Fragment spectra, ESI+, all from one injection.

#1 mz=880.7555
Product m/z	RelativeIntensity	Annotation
239.2377	13
277.2179	35	C18H29O2+
465.3579	12
467.3722	18
507.4010	23	C31H55O5+
551.5011	267	C35H67O4+
561.4849	19
571.4717	14
589.4792	549
721.5907	202	C43H79NO7+•
827.7070	30	C53H95O6+ (loss of 2 H2O + NH3)
845.7191	306	C53H97O7+ (loss of H2O + NH3)
862.7468	18
863.6682	23
880.7537	999	C53H102NO8+ (precursor)
Annotation: Composition C53H102NO8+; not identified further. (p = 0.97). Observed at 527 s.

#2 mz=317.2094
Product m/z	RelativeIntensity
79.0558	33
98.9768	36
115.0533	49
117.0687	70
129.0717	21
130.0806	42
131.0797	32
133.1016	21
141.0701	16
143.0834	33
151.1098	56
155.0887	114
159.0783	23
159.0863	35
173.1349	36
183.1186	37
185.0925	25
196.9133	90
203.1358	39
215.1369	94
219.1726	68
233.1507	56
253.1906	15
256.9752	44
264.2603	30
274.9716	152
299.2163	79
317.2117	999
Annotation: Tentative composition C20H29O3+. Observed at 528 s.

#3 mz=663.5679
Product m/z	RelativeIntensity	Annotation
147.1167	35	C11H15+
161.1315	18	C12H17+
189.1603	15
203.1787	19	C15H23+
229.1972	13
243.2123	17	C18H27+
245.2305	13
259.2407	13
262.2516	45
263.2553	28
277.2148	33	C18H29O2+
281.2598	21
287.2731	19	C21H35+
295.2248	21	C18H31O3+
367.3338	21	C27H43+
369.3509	404	C27H45+
381.3480	17
491.4655	28
495.2736	34
533.4755	25	C38H61O+ (loss of C7H14O2)
549.4702	75	C38H61O2+ (loss of C7H14O)
551.3268	40
563.4750	24
607.3903	52
627.6184	14
645.5594	235	C45H73O2+ (loss of H2O)
645.6321	218
663.5659	999	C45H75O3+ (precursor)
Annotation: Likely formula C45H74O3 ([M+H]+, ion C45H75O3+). Class: Steroids and steroid derivatives. (p = 0.92). Observed at 529 s.

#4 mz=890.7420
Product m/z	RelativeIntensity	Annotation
195.1238	36
293.2095	297	C18H29O3+
301.2118	30
367.2454	48	C21H35O5+
369.3483	135
537.4949	32
563.5004	768	C36H67O4+
572.4683	53	C36H62NO4+
573.4629	35
574.4843	43	C36H64NO4+
575.4886	70	C33H67O7+
577.5098	115	C36H67NO4+•
578.5347	37
591.4596	779	C36H63O6+
597.4901	44
598.4879	31
600.4998	84	C38H66NO4+
601.5053	67	C35H69O7+
603.4474	58
605.4757	272	C37H65O6+
617.4742	440	C38H65O6+
631.4906	999	C39H67O6+
669.5568	31
853.7109	30
855.7203	682
872.7497	40
873.6785	57
873.7199	391	C54H97O8+ (loss of NH3)
Annotation: Tentative composition C54H100NO8+. Observed at 532 s.

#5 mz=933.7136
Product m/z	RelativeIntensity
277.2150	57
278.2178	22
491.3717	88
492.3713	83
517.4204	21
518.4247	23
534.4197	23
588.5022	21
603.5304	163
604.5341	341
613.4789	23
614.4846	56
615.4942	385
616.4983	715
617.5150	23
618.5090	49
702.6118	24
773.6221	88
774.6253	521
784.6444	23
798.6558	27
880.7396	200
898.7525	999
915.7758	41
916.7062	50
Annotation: Composition C57H98NaO8+; not identified further. Another ion of the same compound would help confirm this. Observed at 532 s.

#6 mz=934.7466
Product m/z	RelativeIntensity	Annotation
277.2158	40
278.2200	22
491.3687	32
492.3732	60
493.3766	35
573.4835	254	C35H66NaO4+
597.4835	57
599.5000	80
603.5304	64
604.5347	161	C38H70NO4+
605.5378	192	C35H73O7+
613.4785	56
614.4812	27
615.4948	160
616.4970	374	C38H66NO5+
617.5021	416
619.4638	23
619.5087	33
623.4979	30
774.6295	118	C47H84NO7+ (loss of C10H17Na)
775.6310	314
785.6530	31
799.6573	21
867.6998	61	C53H96NaO7+ (loss of C4H5N)
881.7418	166
898.7581	34
899.7463	999
917.7173	153	C57H98NaO7+ (loss of NH3)
Annotation: Composition C57H101NNaO7+; not identified further. Another ion of the same compound would help confirm this. (p = 0.93). Observed at 532 s.

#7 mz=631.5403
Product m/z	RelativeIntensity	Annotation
135.1163	24
147.1174	27
161.1313	32
175.1461	23
203.1772	21
243.2100	30
263.2021	56	C17H27O2+
287.2704	22
293.2110	30
367.3346	37
369.3514	999	C27H45+
631.5443	390	C44H71O2+ (precursor)
Annotation: A weak lead: CE 17:4, C44H70O2, [M+H]+. (p = 0.93). Observed at 533 s.

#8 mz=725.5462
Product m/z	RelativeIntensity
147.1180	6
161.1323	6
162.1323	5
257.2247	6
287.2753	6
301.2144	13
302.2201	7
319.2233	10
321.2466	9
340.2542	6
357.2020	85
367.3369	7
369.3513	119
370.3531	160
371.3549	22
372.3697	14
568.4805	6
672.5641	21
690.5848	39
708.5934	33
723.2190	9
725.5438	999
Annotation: Tentative composition C47H74NaO4+. Observed at 536 s.

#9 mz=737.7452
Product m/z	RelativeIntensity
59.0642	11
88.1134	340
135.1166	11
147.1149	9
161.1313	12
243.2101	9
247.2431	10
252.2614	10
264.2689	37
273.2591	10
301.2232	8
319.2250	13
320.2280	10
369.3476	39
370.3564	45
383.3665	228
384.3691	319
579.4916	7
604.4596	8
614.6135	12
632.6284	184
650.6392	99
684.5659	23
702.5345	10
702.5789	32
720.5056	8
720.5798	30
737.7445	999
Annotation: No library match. Formula candidates: C47H97N2O3+ (score 0.19, explains 44%). Observed at 536 s.

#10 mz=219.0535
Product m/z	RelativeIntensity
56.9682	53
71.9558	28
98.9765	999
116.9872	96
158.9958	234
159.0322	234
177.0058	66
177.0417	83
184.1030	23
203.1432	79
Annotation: Reads as metal adduct ion. (p = 0.60). Observed at 538 s.

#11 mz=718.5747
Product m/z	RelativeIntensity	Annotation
147.1162	27
152.1420	22
161.1317	34
175.1474	21
215.1800	24
257.2261	26
333.2049	116	C20H29O4+
335.2226	25
369.3489	999	C27H45+
379.3307	23
381.3497	146	C28H45+
383.3650	26
535.4122	21
536.4429	33
632.6424	27
683.5723	60
701.5469	216	C47H73O4+ (loss of NH3)
718.5766	878	C47H76NO4+ (precursor)
Annotation: Likely formula C47H72O4 ([M+NH4]+, ion C47H76NO4+). A better scan would help confirm this. (p = 0.89). Observed at 539 s.
Chance of each structure for C47H72O4 [M+NH4]+: CCCCC1CCC(c2ccc(OC(=O)CCC(=O)OC3CCC4(C)C(=CCC5C4CCC4(C)C(C(C)CCCC(C)C)CCC54)C3)cc2)CC1 12%; CC(C)CCCC(C)C1CCC2C3CC=C4CC(OC(=O)CCCC=CCC5C=CC(=O)C5=CC=CCCCCCO)CCC4(C)C3CCC12C (in silico) 4%; something else 84%

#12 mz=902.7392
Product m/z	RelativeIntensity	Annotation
275.2010	13	C18H27O2+
293.2110	12	C18H29O3+
489.3571	8	C30H49O5+
491.3812	7
551.4999	18	C35H67O4+
575.5003	116	C37H67O4+
576.5048	14
577.5187	41	C37H69O4+
585.4728	6
587.4702	15	C37H63O5+
600.5074	9
601.5115	5
603.4580	28	C37H63O6+
605.4745	44	C37H65O6+
611.4637	22
613.4901	9
621.4919	7
629.4769	163	C39H65O6+
631.4902	16	C39H67O6+
745.5911	20	C45H79NO7+•
771.6058	8
773.6169	6
867.7071	171	C55H95O7+ (loss of H2O + NH3)
884.7421	9
885.7130	90	C55H97O8+ (loss of NH3)
899.8082	6
902.7377	999	C55H100NO8+ (precursor)
Annotation: Tentative composition C55H100NO8+. Observed at 540 s.

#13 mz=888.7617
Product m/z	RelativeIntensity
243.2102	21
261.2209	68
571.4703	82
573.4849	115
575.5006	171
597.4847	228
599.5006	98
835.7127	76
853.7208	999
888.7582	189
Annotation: Composition C55H102NO7+; not identified further. Observed at 542 s.

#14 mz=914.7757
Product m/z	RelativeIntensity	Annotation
261.2208	27
597.4858	159	C39H65O4+
599.5009	98	C39H67O4+
601.5168	82	C39H69O4+
861.7250	39
879.7379	999	C57H99O6+ (loss of H2O + NH3)
914.7731	239	C57H104NO7+ (precursor)
Annotation: Tentative composition C57H104NO7+. Observed at 545 s.

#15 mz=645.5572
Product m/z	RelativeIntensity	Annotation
135.1164	24
147.1166	37
149.1324	21
161.1331	35
175.1494	25
203.1788	23
233.2278	20
243.2095	34
257.2248	22
259.2385	27
277.2134	65
367.3344	103	C27H43+
369.3502	999	C27H45+
645.5558	692	C45H73O2+ (precursor)
Annotation: A weak lead: CE 18:4, C45H72O2, [M+H]+. (p = 0.60). Observed at 546 s.

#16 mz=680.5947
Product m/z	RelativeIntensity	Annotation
161.1330	23
243.2106	21
277.2148	24
367.3367	133	C27H43+
369.3521	999	C27H45+
645.5587	279	C45H73O2+ (loss of H2O + NH3)
663.4513	37
680.5936	83	C45H78NO3+ (precursor)
Annotation: Likely formula C45H74O3 ([M+NH4]+, ion C45H78NO3+). (p = 0.98). Observed at 546 s.

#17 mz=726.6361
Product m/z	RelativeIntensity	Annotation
88.1140	21
147.1166	22
161.1317	29
243.2130	22
257.2245	23
295.2247	23
369.3498	116	C27H45+
395.3650	30
397.3820	999	C29H49+
398.3859	94
399.3877	65
673.5865	56
691.5952	93
709.6049	41
726.6362	384	C47H84NO4+ (precursor)
Annotation: Tentative composition C47H84NO4+. (p = 0.55). Observed at 546 s.
Chance of each structure for C47H80O4 [M+NH4]+: CCCCCC=CC=CC(CCCCCCCC(=O)OC1CCC2(C)C(=CCC3C2CCC2(C)C(C(C)CCC(CC)C(C)C)CCC32)C1)OO (in silico) 11%; something else 89%

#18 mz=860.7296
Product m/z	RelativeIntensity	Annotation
179.1427	40	C12H19O+
277.2168	150	C18H29O2+
549.4865	376	C35H65O4+
561.4511	97	C35H61O5+
577.5159	21
587.4649	323	C37H63O5+
589.4811	267	C37H65O5+
615.4956	149	C39H67O5+
825.6971	39
843.7047	999	C53H95O7+ (loss of NH3)
860.7283	422	C53H98NO7+ (precursor)
Annotation: Tentative composition C53H98NO7+. Observed at 547 s.

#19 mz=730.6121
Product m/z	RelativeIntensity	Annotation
147.1165	23
161.1322	27
327.2303	35
367.3341	21
369.3506	999	C27H45+
695.5697	175
730.6064	206	C49H80NO3+ (precursor)
Annotation: Likely the lipid CE 22:6;O (C49H76O3, [M+NH4]+). (p = 0.85). Observed at 552 s.

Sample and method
Organism: Rattus norvegicus
Study design: Plasma metabolomics of high and low capacity running rats fed ad libitum or calorie restricted (40%) for one year. Animals were sampled fed or fasted. The aim is to link caloric restriction effects to intrinsic oxidative capacity.
Genotype: low capacity runner
Method: reversed phase LC-QTOF
Treatment: ad libitum feeding
Time: 52 weeks of diet
Feeding state: Fast
Material: plasma
Dataset: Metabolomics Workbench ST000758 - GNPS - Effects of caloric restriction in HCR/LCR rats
